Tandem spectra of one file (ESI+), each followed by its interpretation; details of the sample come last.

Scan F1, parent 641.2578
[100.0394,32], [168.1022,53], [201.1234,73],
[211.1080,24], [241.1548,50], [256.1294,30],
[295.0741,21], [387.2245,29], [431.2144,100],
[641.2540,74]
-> Fragments with one fitting formula: 168.1022 C9H14NO2+, 100.0394 C4H6NO2+. tR 165 s.

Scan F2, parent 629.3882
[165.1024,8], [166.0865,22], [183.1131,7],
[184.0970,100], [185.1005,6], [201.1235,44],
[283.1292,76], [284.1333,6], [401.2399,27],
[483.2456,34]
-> Candidate ion formulas, none certain: C29H53N6O9+ (90% of fragment height). If right, neutral C29H52N6O9, [M+H]+. If C29H53N6O9+: peaks explained: 483.2456 C22H35N4O8+, 401.2399 C18H33N4O6+, 283.1292 C13H19N2O5+, 184.0970 C9H14NO3+, 183.1131 C9H15N2O2+, 166.0865 C9H12NO2+, 165.1024 C9H13N2O+. tR 188 s.

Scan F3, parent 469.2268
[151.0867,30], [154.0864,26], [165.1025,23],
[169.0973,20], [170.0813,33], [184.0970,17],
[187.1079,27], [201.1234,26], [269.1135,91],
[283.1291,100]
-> Fragments with one fitting formula: 170.0813 C8H12NO3+, 169.0973 C8H13N2O2+, 165.1025 C9H13N2O+, 154.0864 C8H12NO2+, 151.0867 C8H11N2O+. tR 177 s.

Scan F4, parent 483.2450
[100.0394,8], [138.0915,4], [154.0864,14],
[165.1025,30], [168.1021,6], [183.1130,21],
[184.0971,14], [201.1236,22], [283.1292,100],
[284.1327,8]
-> Ion formula probably C22H35N4O8+. tR 174 s.
Annotated peaks: 283.1292 C13H19N2O5+ | 184.0971 C9H14NO3+ | 183.1130 C9H15N2O2+ | 168.1021 C9H14NO2+ | 165.1025 C9H13N2O+ | 154.0864 C8H12NO2+ | 138.0915 C8H12NO+ | 100.0394 C4H6NO2+

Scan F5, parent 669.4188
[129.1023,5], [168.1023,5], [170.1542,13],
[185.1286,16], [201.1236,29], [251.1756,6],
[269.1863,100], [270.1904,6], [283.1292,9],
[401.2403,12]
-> Fragments with one fitting formula: 170.1542 C10H20NO+. tR 194 s.

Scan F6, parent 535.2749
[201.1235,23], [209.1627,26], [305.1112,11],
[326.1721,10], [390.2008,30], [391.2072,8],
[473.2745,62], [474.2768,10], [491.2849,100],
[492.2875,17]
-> Losses from the precursor: CO2 to 491.2849. tR 171 s.

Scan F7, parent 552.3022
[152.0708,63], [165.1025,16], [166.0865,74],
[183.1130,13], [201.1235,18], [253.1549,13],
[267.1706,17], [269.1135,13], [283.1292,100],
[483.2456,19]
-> Fragments with one fitting formula: 166.0865 C9H12NO2+, 165.1025 C9H13N2O+, 152.0708 C8H10NO2+. tR 179 s.

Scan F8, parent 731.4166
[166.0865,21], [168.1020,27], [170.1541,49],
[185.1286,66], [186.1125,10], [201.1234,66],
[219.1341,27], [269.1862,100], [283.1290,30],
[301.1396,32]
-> Fragments with one fitting formula: 170.1541 C10H20NO+, 168.1020 C9H14NO2+, 166.0865 C9H12NO2+. tR 176 s.

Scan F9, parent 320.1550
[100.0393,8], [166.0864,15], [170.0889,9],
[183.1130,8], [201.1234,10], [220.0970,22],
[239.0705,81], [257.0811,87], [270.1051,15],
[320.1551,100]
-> Fragments with one fitting formula: 100.0393 C4H6NO2+. tR 178 s.

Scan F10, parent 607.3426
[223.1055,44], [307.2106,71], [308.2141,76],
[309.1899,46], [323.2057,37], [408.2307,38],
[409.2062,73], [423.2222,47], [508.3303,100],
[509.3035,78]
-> Ion formula probably C27H48N6NaO8+. tR 166 s.
Structure candidates for C27H48N6O8 [M+Na]+, most likely first: dehydroxynocardamine, O=C1CCC(O)=NCCCCCN=C(O)CCC(O)=NCCCCCN(O)C(=O)CCC(O)=NCCCCCN1O, p=0.22 | other, p=0.78
Annotated peaks: 423.2222 C18H32N4NaO6+ | 409.2062 C17H30N4NaO6+ | 323.2057 C14H28N4NaO3+ | 309.1899 C13H26N4NaO3+ | 308.2141 C22H28O+• | 307.2106 C14H28N4NaO2+ | 223.1055 C9H16N2NaO3+

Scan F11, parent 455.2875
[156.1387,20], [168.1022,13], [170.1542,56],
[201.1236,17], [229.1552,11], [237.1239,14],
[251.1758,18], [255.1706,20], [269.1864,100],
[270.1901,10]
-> Fragments with one fitting formula: 170.1542 C10H20NO+, 168.1022 C9H14NO2+, 156.1387 C9H18NO+. Candidate ion formulas, none certain: C22H39N4O6+ (96% of fragment height). tR 187 s.

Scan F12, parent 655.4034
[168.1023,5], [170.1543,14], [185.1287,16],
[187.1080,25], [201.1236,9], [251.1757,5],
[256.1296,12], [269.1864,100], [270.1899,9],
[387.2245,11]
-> C31H55N6O9+; most likely C31H54N6O9 as [M+H]+. No structure assigned. This scan alone may not settle the call. tR 182 s.
Annotated peaks: 387.2245 C17H31N4O6+ | 269.1864 C14H25N2O3+ | 256.1296 C11H18N3O4+ | 251.1757 C14H23N2O2+ | 187.1080 C8H15N2O3+ | 185.1287 C9H17N2O2+ | 170.1543 C10H20NO+ | 168.1023 C9H14NO2+

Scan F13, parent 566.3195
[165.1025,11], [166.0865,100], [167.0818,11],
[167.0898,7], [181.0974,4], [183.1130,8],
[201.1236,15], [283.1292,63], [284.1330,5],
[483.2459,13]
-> Ion formula probably C27H44N5O8+. This ion alone may not settle the call. tR 185 s.
Annotated peaks: 483.2459 C22H35N4O8+ (loss of C5H9N) | 283.1292 C13H19N2O5+ | 183.1130 C9H15N2O2+ | 181.0974 C9H13N2O2+ | 167.0818 C8H11N2O2+ | 166.0865 C9H12NO2+ | 165.1025 C9H13N2O+

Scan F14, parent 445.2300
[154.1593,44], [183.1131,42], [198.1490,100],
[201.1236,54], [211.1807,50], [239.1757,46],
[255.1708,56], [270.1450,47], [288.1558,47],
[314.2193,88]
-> Fragments with one fitting formula: 154.1593 C10H20N+. tR 189 s.

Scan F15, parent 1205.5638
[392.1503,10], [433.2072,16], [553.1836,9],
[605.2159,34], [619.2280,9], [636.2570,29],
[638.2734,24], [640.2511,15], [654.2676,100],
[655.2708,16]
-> Unknown. tR 194 s.

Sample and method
Organism: Streptomyces sp. CF124
Mass spectrometer: Q Exactive
Study design: Bacterial isolates from Populus trees were each grown in R2A medium, and their culture supernatants were profiled by LC-MS/MS. The study surveys the metabolite output of 153 isolates, with culture medium blanks as controls.
Extract: methanol-water (1:1)
Strain: Streptomyces sp. CF124
Method: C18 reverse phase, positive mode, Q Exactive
Material: culture supernatant
Medium: R2A
Dataset: Populus trees 153 microbial isolates
